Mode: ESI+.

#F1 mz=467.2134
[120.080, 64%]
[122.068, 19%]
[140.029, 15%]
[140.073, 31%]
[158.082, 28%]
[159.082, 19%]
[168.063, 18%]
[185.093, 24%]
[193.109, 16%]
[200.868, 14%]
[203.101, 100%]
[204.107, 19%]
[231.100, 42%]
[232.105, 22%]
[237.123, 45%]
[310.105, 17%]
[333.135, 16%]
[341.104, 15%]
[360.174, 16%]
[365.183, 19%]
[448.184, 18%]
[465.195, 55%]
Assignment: Likely formula C21H30N4O8 ([M+H]+, ion C21H31N4O8+). A better scan would help confirm this. Confidence 0.80. RT = 2.3 min.
Candidates for C21H30N4O8 [M+H]+, with the chance of each: 0.11 CC(NC(=O)C(Cc1ccccc1)NC(=O)C(CCC(=O)O)NC(=O)C(N)C(C)O)C(=O)O (in silico) | 0.89 not listed

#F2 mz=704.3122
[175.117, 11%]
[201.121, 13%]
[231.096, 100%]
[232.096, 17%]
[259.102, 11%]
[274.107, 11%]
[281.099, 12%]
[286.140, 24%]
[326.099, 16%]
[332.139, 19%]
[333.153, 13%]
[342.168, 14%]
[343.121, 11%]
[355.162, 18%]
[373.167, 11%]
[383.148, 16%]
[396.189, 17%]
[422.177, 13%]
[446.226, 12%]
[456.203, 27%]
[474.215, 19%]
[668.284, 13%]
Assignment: Losses from the precursor: 2 H2O to 668.284. Formula: undetermined. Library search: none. RT = 2.5 min

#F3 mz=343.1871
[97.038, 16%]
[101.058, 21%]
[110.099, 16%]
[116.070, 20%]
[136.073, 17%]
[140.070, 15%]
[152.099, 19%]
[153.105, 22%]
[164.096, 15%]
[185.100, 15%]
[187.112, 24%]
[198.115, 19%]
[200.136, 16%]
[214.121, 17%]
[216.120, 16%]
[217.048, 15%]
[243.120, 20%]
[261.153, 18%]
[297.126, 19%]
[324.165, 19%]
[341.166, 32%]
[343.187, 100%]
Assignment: Ion formula probably C16H27N2O6+. This ion alone may not settle the call. Confidence 0.57. RT = 2.6 min

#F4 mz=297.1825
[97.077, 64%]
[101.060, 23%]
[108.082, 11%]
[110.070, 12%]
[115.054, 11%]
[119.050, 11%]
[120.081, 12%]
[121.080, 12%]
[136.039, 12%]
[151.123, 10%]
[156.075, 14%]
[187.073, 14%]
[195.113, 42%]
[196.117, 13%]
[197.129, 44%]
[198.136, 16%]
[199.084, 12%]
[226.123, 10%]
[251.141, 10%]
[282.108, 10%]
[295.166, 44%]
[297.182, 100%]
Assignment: Losses from the precursor: C2H6O to 251.141, C6H10O4 to 151.123. By mass alone: 108.082 C7H10N+, 97.077 C5H9N2+. Formula candidates: C15H25N2O4+ (79% of fragment height). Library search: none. RT = 2.7 min

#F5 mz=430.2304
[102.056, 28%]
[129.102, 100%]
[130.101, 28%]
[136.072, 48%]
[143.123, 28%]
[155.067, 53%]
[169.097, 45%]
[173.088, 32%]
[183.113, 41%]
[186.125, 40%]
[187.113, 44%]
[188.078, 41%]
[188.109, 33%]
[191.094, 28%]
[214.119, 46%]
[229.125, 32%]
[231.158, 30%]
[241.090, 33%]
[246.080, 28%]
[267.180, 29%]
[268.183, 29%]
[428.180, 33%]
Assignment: By mass alone: 102.056 C4H8NO2+. Formula: undetermined. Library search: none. RT = 2.9 min

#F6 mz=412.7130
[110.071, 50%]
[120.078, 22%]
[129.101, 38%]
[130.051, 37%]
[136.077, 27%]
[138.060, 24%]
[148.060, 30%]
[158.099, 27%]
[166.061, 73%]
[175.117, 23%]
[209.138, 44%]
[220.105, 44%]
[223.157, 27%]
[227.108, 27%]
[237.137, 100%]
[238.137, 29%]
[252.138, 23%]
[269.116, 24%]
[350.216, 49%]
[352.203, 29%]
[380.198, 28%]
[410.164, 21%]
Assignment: Formula: undetermined. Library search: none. RT = 3.0 min

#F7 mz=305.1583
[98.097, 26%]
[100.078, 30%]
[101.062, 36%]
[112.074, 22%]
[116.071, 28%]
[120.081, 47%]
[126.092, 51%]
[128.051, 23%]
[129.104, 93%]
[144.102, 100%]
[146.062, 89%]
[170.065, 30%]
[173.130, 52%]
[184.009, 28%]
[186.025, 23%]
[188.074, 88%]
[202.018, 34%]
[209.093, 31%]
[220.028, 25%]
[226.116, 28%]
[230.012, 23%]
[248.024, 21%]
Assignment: By mass alone: 116.071 C5H10NO2+, 98.097 C6H12N+. Formula: undetermined. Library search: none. RT = 3.1 min

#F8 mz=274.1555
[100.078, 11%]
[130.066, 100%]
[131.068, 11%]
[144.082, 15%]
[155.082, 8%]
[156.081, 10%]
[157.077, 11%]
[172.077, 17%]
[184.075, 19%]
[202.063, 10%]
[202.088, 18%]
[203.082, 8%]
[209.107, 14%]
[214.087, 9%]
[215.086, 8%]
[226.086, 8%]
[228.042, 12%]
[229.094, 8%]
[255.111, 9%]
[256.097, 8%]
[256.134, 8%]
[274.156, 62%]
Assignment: Formula candidates: C15H20N3O2+ (67% of fragment height); C12H24N3O2S+ (51% of fragment height). Top candidate: [M+H]+ of C15H19N3O2. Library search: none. RT = 3.1 min

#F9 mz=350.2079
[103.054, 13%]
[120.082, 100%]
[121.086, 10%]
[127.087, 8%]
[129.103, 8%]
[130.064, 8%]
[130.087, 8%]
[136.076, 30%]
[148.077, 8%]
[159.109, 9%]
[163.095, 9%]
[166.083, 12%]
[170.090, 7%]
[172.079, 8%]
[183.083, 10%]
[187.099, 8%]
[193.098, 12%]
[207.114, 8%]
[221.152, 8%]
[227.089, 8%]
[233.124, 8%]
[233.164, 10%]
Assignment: Formula candidates: C18H28N3O4+ (83% of fragment height). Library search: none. RT = 3.1 min

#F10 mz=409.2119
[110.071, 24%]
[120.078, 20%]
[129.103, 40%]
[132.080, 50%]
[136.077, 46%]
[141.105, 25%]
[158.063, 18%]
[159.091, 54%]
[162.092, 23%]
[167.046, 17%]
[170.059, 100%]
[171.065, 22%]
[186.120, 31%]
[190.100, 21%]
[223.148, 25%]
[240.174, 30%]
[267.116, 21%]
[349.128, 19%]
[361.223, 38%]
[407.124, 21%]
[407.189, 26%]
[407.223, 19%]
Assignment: Formula candidates: C24H29N2O4+ (78% of fragment height). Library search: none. RT = 3.2 min

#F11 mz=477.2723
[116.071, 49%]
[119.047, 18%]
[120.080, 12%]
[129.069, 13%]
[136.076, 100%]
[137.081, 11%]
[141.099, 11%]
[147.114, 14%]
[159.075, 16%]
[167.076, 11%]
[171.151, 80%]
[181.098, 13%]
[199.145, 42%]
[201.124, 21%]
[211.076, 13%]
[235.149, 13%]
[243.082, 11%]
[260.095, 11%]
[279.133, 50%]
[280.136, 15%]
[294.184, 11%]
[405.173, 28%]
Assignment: Likely formula C24H36N4O6 ([M+H]+, ion C24H37N4O6+). A better scan would help confirm this. Confidence 0.82. RT = 3.3 min.
Candidates for C24H36N4O6 [M+H]+, with the chance of each: 0.17 CC(C)C(N)C(=O)NC(C(=O)NC(Cc1ccc(O)cc1)C(=O)N1CCCC1C(=O)O)C(C)C (in silico) | 0.83 not listed

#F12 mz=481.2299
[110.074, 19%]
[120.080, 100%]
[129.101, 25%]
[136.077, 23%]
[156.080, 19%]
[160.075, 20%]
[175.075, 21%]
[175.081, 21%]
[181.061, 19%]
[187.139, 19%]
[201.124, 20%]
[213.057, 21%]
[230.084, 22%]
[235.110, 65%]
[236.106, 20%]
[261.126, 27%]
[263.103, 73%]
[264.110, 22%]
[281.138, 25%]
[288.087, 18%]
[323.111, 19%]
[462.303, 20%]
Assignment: Likely formula C22H32N4O8 ([M+H]+, ion C22H33N4O8+). A better scan would help confirm this. Confidence 0.83. RT = 3.5 min.
Candidates for C22H32N4O8 [M+H]+, with the chance of each: 0.06 CCC(C)C(NC(=O)C(CO)NC(=O)C(Cc1ccccc1)NC(=O)C(N)CC(=O)O)C(=O)O | 0.04 CC(C)CC(NC(=O)C(CC(=O)O)NC(=O)C(N)Cc1ccccc1)C(=O)NC(CO)C(=O)O (in silico) | 0.90 not listed

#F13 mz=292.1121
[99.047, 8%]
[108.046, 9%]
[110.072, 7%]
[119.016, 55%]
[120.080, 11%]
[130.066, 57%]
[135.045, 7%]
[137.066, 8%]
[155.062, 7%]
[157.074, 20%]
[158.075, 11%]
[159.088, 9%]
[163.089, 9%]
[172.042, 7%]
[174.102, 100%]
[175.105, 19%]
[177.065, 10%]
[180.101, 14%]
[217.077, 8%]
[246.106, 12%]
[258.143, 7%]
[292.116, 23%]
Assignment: Losses from the precursor: CH2O2 to 246.106. Ion formula probably C14H18N3O2S+. Confidence 0.57. RT = 3.6 min

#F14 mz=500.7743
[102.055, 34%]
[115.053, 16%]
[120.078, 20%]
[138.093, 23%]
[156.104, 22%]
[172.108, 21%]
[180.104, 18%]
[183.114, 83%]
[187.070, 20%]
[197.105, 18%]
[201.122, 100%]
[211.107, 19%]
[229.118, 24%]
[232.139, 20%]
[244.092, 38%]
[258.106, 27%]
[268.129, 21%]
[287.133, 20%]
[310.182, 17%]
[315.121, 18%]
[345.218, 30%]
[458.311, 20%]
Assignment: By mass alone: 102.055 C4H8NO2+. Formula: undetermined. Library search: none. RT = 3.9 min

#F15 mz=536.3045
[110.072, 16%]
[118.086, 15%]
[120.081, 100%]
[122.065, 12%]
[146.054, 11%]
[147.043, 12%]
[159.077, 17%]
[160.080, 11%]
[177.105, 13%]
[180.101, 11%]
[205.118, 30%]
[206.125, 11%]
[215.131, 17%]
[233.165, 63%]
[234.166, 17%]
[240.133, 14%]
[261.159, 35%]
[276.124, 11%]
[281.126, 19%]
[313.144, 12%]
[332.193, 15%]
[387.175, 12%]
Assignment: By mass alone: 118.086 C5H12NO2+. Formula: undetermined. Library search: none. RT = 4.0 min

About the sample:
Species: Homo sapiens
Instrument: maXis
Study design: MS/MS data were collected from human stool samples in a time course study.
Material: stool
Method: maXis instrument, MS/MS
Study: Human Stool Study from Human Stool
